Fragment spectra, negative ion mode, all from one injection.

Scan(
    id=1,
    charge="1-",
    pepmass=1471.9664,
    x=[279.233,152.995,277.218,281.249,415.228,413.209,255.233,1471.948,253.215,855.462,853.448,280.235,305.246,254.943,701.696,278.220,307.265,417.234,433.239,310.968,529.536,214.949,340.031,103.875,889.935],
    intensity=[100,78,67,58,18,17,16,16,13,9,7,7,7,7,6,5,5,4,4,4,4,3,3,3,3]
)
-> Ion formula probably C83H141O17P2-. Class: Glycerophospholipids. (p = 0.60). Observed at 845 s.
Annotated peaks: 255.233 = C16H31O2-; 277.218 = C18H29O2-; 279.233 = C18H31O2-; 281.249 = C18H33O2-; 307.265 = C20H35O2-; 415.228 = C21H36O6P-

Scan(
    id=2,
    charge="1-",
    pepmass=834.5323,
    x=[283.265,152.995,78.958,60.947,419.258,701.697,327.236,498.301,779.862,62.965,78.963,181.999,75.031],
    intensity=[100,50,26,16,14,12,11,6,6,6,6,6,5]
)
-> Ion C46H77NO10P-, likely [M-H]- of C46H78NO10P; structure open. This scan alone may not settle the call. (p = 0.76). Observed at 846 s.
Annotated peaks: 283.265 = C18H35O2-; 419.258 = C21H40O6P-; 498.301 = C26H45NO6P-

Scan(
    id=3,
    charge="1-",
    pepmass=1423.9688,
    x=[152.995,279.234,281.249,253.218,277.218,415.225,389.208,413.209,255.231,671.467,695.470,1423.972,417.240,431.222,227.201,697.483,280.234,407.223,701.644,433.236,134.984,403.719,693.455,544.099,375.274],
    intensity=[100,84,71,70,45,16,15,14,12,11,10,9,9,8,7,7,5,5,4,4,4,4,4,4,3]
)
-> Ion formula probably C79H141O17P2-. (p = 0.72). Observed at 847 s.
Annotated peaks: 253.218 = C16H29O2-; 277.218 = C18H29O2-; 279.234 = C18H31O2-; 281.249 = C18H33O2-; 407.223 = C19H36O7P-; 431.222 = C21H36O7P-; 433.236 = C21H38O7P-; 1423.972 = C79H141O17P2- (precursor)

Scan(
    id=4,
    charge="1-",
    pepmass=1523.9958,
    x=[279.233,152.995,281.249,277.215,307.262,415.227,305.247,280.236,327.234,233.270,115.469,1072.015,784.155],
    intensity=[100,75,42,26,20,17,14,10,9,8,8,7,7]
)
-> Ion formula probably C87H145O17P2-. Observed at 847 s.

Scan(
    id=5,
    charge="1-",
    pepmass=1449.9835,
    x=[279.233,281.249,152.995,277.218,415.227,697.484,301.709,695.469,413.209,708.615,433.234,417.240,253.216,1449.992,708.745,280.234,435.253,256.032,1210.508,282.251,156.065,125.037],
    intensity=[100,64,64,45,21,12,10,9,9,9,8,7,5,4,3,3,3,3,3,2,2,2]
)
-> Ion C81H143O17P2-, likely [M-H]- of C81H144O17P2; structure open. This scan alone may not settle the call. (p = 0.72). Observed at 848 s.
Annotated peaks: 277.218 = C18H29O2-; 279.233 = C18H31O2-; 281.249 = C18H33O2-; 415.227 = C21H36O6P-; 1449.992 = C81H143O17P2- (precursor)

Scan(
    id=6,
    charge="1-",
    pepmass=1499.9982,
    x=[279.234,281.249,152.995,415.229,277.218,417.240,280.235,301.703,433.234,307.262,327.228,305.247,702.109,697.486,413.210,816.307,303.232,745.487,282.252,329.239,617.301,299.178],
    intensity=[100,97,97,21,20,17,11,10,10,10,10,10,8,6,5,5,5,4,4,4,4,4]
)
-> Ion formula probably C85H145O17P2-. This scan alone may not settle the call. (p = 0.74). Observed at 852 s.
Annotated peaks: 277.218 = C18H29O2-; 279.234 = C18H31O2-; 281.249 = C18H33O2-

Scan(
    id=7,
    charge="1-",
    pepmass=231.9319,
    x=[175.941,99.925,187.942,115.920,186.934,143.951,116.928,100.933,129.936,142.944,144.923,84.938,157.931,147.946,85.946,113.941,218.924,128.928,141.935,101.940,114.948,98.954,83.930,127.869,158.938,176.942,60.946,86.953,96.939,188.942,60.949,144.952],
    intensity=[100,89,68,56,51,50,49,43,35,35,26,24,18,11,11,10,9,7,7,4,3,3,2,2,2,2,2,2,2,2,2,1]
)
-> Likely inorganic or metal-containing ion. (p = 0.80). Observed at 854 s.

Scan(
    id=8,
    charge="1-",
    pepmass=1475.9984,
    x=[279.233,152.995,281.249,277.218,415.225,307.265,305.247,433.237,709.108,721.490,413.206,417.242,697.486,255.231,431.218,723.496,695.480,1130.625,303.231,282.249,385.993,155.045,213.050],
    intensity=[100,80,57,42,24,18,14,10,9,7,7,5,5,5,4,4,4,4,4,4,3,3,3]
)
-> Ion C83H145O17P2-, likely [M-H]- of C83H146O17P2; structure open. Class: Glycerophospholipids. (p = 0.70). Observed at 855 s.
Annotated peaks: 277.218 = C18H29O2-; 279.233 = C18H31O2-; 281.249 = C18H33O2-; 307.265 = C20H35O2-; 417.242 = C21H38O6P-; 433.237 = C21H38O7P-

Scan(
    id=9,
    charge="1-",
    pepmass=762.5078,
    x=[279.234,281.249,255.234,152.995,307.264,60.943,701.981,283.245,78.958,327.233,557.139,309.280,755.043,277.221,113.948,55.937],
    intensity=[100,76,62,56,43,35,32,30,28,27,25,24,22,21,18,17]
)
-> Likely the lipid PE 38:6 (C43H74NO8P, [M-H]-). Observed at 858 s.

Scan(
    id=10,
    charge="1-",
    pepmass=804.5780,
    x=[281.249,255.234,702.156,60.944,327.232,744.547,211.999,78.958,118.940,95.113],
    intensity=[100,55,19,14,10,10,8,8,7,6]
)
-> Likely the lipid PC 34:1 (C42H82NO8P, [M+HCOO]-). (p = 0.86). Observed at 862 s.
Annotated peaks: 255.234 = C16H31O2-; 281.249 = C18H33O2-; 327.232 = C15H36O5P-

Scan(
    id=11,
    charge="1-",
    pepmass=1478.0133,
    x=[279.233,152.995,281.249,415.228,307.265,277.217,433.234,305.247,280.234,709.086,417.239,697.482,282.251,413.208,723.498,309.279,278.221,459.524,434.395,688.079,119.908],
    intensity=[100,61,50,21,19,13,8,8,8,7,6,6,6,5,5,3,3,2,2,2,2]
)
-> Ion formula probably C83H147O17P2-. (p = 0.67). Observed at 866 s.
Annotated peaks: 279.233 = C18H31O2-; 281.249 = C18H33O2-; 307.265 = C20H35O2-; 415.228 = C21H36O6P-

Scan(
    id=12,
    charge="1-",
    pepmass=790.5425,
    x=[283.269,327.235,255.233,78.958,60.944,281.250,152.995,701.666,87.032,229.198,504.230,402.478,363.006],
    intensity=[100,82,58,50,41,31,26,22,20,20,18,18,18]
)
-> Ion formula probably C45H77NO8P-. Observed at 866 s.

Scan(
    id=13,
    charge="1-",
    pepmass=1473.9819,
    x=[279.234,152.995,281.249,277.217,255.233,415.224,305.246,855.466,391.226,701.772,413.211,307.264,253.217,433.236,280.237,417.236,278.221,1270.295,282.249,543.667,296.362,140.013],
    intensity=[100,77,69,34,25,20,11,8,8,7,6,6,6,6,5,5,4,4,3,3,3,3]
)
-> Ion formula probably C83H143O17P2-. (p = 0.77). Observed at 867 s.
Annotated peaks: 255.233 = C16H31O2-; 279.234 = C18H31O2-; 281.249 = C18H33O2-; 391.226 = C19H36O6P-; 413.211 = C21H34O6P-

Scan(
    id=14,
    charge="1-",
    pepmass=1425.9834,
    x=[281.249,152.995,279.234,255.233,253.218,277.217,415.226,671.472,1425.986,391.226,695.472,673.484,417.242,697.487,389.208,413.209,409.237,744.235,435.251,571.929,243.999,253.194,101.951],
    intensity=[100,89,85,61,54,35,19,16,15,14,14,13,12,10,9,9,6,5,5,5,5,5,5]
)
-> Ion formula probably C79H143O17P2-. Class: Glycerophospholipids. (p = 0.69). Observed at 868 s.
Annotated peaks: 253.194 = C12H30O3P-; 253.218 = C16H29O2-; 279.234 = C18H31O2-; 281.249 = C18H33O2-; 409.237 = C19H38O7P-; 415.226 = C21H36O6P-; 417.242 = C21H38O6P-; 1425.986 = C79H143O17P2- (precursor)

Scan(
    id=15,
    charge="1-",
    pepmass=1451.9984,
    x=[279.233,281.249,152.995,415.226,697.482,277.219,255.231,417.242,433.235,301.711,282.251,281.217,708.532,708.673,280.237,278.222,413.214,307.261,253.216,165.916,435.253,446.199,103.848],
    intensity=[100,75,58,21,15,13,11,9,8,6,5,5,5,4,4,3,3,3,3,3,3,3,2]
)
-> Ion formula probably C81H145O17P2-. (p = 0.66). Observed at 870 s.
Annotated peaks: 277.219 = C18H29O2-; 279.233 = C18H31O2-; 281.249 = C18H33O2-; 415.226 = C21H36O6P-; 417.242 = C21H38O6P-

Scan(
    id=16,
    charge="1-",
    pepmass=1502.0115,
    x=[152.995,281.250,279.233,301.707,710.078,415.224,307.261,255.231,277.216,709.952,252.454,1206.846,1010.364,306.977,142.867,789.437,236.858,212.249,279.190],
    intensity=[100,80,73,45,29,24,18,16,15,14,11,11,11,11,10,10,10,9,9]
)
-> Ion formula probably C85H147O17P2-. This scan alone may not settle the call. Observed at 874 s.

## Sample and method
Organism: Danio rerio
Mass spectrometer: Thermo Q Exactive HF-X Orbitrap
Method: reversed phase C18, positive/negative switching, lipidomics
Genotype: tango2 mutant
Time: 4 weeks
Material: muscle
This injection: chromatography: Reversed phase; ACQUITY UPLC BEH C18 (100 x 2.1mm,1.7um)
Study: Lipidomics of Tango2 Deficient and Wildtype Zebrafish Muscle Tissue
